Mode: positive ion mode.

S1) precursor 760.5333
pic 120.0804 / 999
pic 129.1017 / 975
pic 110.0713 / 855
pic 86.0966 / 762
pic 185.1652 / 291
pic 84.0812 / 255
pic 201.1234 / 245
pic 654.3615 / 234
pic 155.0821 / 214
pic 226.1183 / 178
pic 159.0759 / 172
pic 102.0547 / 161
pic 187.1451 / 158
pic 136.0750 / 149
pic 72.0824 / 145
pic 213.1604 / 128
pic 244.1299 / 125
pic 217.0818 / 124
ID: Low-mass fragments fit 102.0547 C4H8NO2+, 86.0966 C5H12N+, 84.0812 C5H10N+. Possible markers: 86.0966 (leucine or isoleucine immonium), 84.0812 (lysine or pipecolate immonium). Elutes at 4.4 min.

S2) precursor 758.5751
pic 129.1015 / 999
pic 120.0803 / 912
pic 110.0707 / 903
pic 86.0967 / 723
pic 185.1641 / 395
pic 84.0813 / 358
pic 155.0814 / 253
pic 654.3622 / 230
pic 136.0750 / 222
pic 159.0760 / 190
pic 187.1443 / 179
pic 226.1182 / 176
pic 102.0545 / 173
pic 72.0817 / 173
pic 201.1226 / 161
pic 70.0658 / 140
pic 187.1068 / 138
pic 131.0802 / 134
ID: Low-mass fragments fit 131.0802 C5H11N2O2+, 102.0545 C4H8NO2+, 86.0967 C5H12N+, 84.0813 C5H10N+, 70.0658 C4H8N+. Possible markers: 86.0967 (leucine or isoleucine immonium), 84.0813 (lysine or pipecolate immonium). Elutes at 4.5 min.

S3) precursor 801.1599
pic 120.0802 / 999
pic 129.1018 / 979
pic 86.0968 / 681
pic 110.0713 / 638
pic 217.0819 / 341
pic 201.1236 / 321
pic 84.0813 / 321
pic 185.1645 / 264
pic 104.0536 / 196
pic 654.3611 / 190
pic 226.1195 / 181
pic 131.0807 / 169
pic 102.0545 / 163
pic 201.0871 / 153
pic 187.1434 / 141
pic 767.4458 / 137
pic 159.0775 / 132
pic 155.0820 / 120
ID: Low-mass fragments fit 102.0545 C4H8NO2+, 86.0968 C5H12N+, 84.0813 C5H10N+. Possible markers: 86.0968 (leucine or isoleucine immonium), 84.0813 (lysine or pipecolate immonium). Elutes at 4.4 min.

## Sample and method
Species: Rattus sp.
Instrument: maXis
Preparation in this study: C18 reversed-phase UHPLC with Bruker maXis Impact, positive polarity LC-MS/MS.
Extract: dilution 1X
Material: pelvic floor muscle
Data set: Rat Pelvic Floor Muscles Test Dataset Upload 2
